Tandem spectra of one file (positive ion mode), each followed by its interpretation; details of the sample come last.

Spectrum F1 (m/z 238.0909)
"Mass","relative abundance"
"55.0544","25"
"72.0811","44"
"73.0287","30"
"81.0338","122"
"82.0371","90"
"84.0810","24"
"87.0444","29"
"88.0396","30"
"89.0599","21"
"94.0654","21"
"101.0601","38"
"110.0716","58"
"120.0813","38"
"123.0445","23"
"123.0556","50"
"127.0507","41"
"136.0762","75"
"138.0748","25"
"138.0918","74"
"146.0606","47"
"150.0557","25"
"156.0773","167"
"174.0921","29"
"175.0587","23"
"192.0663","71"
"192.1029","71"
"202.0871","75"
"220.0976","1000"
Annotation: Reads as calcium adduct ion (CaC6H20N3O2S+). Energy setting: 30.

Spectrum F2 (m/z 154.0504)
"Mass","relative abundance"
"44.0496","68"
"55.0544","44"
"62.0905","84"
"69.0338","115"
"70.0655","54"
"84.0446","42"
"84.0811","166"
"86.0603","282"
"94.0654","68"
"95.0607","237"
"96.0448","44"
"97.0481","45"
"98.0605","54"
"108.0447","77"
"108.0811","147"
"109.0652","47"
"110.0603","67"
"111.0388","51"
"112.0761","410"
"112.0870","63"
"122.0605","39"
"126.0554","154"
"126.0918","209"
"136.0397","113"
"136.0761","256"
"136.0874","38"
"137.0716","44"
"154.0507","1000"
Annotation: C7H8NO3+; most likely C7H7NO3 as [M+H]+. No structure assigned. Energy setting: 40.

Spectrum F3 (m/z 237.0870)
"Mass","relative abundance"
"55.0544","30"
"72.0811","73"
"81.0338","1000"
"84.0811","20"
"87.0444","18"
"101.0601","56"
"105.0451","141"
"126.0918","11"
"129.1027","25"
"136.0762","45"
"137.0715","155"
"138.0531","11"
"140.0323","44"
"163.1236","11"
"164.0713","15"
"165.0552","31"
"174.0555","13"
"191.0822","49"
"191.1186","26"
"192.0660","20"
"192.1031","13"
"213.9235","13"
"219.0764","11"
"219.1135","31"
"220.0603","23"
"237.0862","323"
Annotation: Precursor loses C5H8O4 to 105.0451. By mass alone: 137.0715 C7H9N2O+, 105.0451 C6H5N2+, 101.0601 C5H9O2+, 81.0338 C5H5O+, 72.0811 C4H10N+. Energy setting: 30.

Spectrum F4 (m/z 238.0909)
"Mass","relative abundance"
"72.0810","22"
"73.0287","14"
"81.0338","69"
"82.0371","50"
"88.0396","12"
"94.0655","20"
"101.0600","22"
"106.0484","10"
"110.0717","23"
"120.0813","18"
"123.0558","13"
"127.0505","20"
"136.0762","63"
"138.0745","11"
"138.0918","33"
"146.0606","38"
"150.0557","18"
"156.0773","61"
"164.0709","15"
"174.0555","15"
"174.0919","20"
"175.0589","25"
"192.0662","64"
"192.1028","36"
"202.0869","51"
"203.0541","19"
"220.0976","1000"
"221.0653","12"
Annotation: Reads as calcium adduct ion (CaC6H20N3O2S+). Energy setting: 30.

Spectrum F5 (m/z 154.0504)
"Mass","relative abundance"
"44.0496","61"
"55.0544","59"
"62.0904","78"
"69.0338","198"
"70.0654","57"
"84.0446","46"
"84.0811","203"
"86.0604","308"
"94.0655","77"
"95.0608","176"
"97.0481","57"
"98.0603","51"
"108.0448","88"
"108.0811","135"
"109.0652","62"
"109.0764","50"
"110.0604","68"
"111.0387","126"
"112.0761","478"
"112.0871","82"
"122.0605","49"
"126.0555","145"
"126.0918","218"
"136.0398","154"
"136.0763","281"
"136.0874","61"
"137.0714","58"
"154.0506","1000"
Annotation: Precursor loses H2O to 136.0398, CO to 126.0555, CO2 to 110.0604, CH2O2 to 108.0448. By mass alone: 136.0398 C7H6NO2+, 126.0555 C6H8NO2+, 122.0605 C7H8NO+, 110.0604 C6H8NO+, 108.0448 C6H6NO+, 98.0603 C5H8NO+, 94.0655 C6H8N+, 84.0446 C4H6NO+, 69.0338 C4H5O+, 55.0544 C4H7+, 44.0496 C2H6N+. Energy setting: 40.

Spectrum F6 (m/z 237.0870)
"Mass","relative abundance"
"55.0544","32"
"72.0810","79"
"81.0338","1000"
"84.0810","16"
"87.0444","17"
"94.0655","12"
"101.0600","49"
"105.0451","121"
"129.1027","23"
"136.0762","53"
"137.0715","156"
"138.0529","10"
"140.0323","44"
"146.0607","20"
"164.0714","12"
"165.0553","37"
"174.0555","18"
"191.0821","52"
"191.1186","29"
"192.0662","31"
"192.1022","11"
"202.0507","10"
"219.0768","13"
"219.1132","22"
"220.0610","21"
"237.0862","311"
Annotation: Precursor loses C5H8O4 to 105.0451. By mass alone: 137.0715 C7H9N2O+, 136.0762 C8H10NO+, 105.0451 C6H5N2+, 81.0338 C5H5O+, 72.0810 C4H10N+. Energy setting: 30.

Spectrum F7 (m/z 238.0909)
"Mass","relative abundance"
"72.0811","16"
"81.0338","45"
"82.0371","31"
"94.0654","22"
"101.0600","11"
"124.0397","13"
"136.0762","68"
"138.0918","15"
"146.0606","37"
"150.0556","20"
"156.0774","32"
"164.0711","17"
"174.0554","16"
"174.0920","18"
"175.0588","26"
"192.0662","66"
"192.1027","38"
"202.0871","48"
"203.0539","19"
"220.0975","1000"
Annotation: Reads as calcium adduct ion (CaC6H20N3O2S+). Energy setting: 30.

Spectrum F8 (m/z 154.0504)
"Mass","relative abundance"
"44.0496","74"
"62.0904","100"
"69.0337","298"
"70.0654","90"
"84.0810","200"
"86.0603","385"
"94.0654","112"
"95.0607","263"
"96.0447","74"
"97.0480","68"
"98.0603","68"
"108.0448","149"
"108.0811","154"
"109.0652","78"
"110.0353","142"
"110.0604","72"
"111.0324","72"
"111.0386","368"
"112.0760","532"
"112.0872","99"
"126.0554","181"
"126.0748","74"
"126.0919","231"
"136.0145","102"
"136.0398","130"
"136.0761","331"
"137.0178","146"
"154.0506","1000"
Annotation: Precursor loses H2O to 136.0398, CO to 126.0554, CO2 to 110.0604, CH2O2 to 108.0448. By mass alone: 136.0398 C7H6NO2+, 126.0554 C6H8NO2+, 110.0604 C6H8NO+, 110.0353 C4H4N3O+, 108.0448 C6H6NO+, 98.0603 C5H8NO+, 96.0447 C5H6NO+, 94.0654 C6H8N+, 69.0337 C4H5O+, 44.0496 C2H6N+. Energy setting: 40.

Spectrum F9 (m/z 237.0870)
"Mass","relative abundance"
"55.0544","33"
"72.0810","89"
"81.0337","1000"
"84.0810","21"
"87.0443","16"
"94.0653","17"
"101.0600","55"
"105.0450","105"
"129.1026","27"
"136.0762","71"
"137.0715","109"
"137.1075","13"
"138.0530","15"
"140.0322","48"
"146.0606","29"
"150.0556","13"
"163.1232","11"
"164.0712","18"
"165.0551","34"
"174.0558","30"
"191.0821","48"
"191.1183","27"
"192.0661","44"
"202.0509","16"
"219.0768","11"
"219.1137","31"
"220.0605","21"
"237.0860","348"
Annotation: Precursor loses C5H8O4 to 105.0450. By mass alone: 137.0715 C7H9N2O+, 136.0762 C8H10NO+, 105.0450 C6H5N2+, 101.0600 C5H9O2+, 81.0337 C5H5O+, 72.0810 C4H10N+. Energy setting: 30.

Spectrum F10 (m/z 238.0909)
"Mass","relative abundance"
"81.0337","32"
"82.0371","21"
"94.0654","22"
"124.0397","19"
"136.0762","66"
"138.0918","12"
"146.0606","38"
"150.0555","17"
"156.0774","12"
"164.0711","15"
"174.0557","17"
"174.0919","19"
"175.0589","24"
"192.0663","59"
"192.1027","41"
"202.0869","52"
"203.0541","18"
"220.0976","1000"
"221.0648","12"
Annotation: Reads as calcium adduct ion (CaC6H20N3O2S+). Energy setting: 30.

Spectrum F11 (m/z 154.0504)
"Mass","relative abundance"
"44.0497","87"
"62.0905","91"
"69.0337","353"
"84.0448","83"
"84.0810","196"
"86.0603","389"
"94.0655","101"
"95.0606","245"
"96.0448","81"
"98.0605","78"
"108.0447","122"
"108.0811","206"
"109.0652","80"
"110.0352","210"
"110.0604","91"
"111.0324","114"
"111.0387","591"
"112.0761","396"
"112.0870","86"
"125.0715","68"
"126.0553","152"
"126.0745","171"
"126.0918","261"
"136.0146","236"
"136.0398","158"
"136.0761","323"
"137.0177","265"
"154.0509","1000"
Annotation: Precursor loses H2O to 136.0398, CO to 126.0553, CO2 to 110.0604, CH2O2 to 108.0447. By mass alone: 136.0398 C7H6NO2+, 126.0553 C6H8NO2+, 110.0604 C6H8NO+, 110.0352 C4H4N3O+, 108.0447 C6H6NO+, 98.0605 C5H8NO+, 96.0448 C5H6NO+, 94.0655 C6H8N+, 84.0448 C4H6NO+, 69.0337 C4H5O+, 44.0497 C2H6N+. Energy setting: 40.

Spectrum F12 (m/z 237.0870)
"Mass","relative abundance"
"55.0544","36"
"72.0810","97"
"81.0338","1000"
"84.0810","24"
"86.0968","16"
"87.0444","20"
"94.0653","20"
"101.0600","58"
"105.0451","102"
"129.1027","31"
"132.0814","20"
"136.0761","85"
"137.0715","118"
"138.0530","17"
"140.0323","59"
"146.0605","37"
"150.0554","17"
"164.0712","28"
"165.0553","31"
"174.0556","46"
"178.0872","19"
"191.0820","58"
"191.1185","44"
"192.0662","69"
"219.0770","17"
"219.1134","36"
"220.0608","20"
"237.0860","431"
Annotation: Precursor loses C5H8O4 to 105.0451. By mass alone: 137.0715 C7H9N2O+, 136.0761 C8H10NO+, 105.0451 C6H5N2+, 101.0600 C5H9O2+, 81.0338 C5H5O+, 72.0810 C4H10N+. Energy setting: 30.

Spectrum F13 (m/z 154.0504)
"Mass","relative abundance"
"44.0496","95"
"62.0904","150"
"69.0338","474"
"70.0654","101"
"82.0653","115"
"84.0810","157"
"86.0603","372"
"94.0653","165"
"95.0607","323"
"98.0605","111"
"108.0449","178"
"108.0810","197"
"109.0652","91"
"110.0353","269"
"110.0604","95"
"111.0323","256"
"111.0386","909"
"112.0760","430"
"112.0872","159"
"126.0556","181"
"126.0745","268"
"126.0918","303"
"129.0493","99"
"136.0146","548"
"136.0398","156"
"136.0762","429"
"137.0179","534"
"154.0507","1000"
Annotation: Precursor loses H2O to 136.0398, CO to 126.0556, CO2 to 110.0604, CH2O2 to 108.0449. By mass alone: 136.0398 C7H6NO2+, 126.0556 C6H8NO2+, 110.0604 C6H8NO+, 110.0353 C4H4N3O+, 108.0449 C6H6NO+, 98.0605 C5H8NO+, 94.0653 C6H8N+, 82.0653 C5H8N+, 69.0338 C4H5O+, 44.0496 C2H6N+. Energy setting: 40.

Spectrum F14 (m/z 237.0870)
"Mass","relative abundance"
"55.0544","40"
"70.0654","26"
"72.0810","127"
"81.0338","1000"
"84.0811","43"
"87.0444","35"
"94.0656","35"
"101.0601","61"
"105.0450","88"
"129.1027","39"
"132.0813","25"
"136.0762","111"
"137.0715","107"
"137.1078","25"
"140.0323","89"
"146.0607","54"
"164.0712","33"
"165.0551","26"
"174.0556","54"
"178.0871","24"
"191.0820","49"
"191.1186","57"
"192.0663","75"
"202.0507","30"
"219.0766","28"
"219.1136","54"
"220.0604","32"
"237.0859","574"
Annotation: By mass alone: 137.0715 C7H9N2O+, 136.0762 C8H10NO+, 105.0450 C6H5N2+, 101.0601 C5H9O2+, 81.0338 C5H5O+, 72.0810 C4H10N+. Energy setting: 30.

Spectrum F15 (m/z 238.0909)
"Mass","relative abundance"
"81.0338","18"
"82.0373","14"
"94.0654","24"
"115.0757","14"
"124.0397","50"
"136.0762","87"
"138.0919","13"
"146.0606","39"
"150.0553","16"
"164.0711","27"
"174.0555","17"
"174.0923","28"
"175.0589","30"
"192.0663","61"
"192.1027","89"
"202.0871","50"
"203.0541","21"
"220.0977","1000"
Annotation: Reads as calcium adduct ion (CaC6H20N3O2S+). Energy setting: 30.

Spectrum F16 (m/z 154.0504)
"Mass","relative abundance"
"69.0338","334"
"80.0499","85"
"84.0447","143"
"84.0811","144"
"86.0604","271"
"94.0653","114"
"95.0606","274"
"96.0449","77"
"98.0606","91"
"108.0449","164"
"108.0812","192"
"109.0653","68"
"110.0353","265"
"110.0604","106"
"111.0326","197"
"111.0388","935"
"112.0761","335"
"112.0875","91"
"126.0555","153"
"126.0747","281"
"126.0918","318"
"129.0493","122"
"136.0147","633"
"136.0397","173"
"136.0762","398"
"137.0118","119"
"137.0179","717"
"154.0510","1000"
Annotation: Precursor loses H2O to 136.0397, CO to 126.0555, CO2 to 110.0604, CH2O2 to 108.0449. By mass alone: 136.0397 C7H6NO2+, 126.0555 C6H8NO2+, 110.0604 C6H8NO+, 110.0353 C4H4N3O+, 108.0449 C6H6NO+, 98.0606 C5H8NO+, 96.0449 C5H6NO+, 94.0653 C6H8N+, 84.0447 C4H6NO+, 80.0499 C5H6N+, 69.0338 C4H5O+. Often a marker: 84.0447 (glutamate or glutamine fragment); isomers are possible. Energy setting: 40.

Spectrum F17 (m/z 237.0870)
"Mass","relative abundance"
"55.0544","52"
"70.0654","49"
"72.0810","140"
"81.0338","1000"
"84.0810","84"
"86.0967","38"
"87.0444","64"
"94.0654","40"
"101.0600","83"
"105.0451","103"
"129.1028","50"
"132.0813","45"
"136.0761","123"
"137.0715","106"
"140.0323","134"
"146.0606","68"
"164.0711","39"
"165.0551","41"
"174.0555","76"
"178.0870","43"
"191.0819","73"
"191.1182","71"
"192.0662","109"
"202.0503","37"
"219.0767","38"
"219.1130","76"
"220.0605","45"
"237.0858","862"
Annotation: Precursor loses CH3NO to 192.0662, C5H8O4 to 105.0451. By mass alone: 146.0606 C9H8NO+, 137.0715 C7H9N2O+, 136.0761 C8H10NO+, 129.1028 C6H13N2O+, 105.0451 C6H5N2+, 101.0600 C5H9O2+, 87.0444 C4H7O2+, 84.0810 C5H10N+, 81.0338 C5H5O+, 72.0810 C4H10N+, 55.0544 C4H7+. Energy setting: 30.

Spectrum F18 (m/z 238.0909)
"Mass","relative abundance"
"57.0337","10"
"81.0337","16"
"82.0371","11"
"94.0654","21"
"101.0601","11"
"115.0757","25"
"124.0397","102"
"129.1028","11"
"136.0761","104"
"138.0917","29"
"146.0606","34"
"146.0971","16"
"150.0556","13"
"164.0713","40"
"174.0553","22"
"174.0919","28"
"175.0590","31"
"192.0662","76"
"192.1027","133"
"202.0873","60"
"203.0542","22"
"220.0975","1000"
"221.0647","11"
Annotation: By mass alone: 136.0761 C8H10NO+, 124.0397 C6H6NO2+. Energy setting: 30.

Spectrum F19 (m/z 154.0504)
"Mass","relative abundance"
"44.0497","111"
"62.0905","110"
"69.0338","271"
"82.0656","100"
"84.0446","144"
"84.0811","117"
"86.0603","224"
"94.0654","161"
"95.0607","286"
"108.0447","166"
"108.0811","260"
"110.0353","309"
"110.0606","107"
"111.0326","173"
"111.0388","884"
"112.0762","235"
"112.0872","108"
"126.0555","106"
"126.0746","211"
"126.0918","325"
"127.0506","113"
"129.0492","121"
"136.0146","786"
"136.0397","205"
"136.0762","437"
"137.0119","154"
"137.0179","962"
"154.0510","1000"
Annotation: Precursor loses H2O to 136.0397, CO to 126.0555, CO2 to 110.0606, CH2O2 to 108.0447. By mass alone: 136.0397 C7H6NO2+, 126.0555 C6H8NO2+, 110.0606 C6H8NO+, 110.0353 C4H4N3O+, 108.0447 C6H6NO+, 94.0654 C6H8N+, 84.0446 C4H6NO+, 82.0656 C5H8N+, 69.0338 C4H5O+, 44.0497 C2H6N+. Often a marker: 84.0446 (glutamate or glutamine fragment); isomers are possible. Energy setting: 40.

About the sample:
MS platform: Thermo Orbitrap Exploris 480
Extract: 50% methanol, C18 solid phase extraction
Material: feces
Clinical group: healthy control
Sample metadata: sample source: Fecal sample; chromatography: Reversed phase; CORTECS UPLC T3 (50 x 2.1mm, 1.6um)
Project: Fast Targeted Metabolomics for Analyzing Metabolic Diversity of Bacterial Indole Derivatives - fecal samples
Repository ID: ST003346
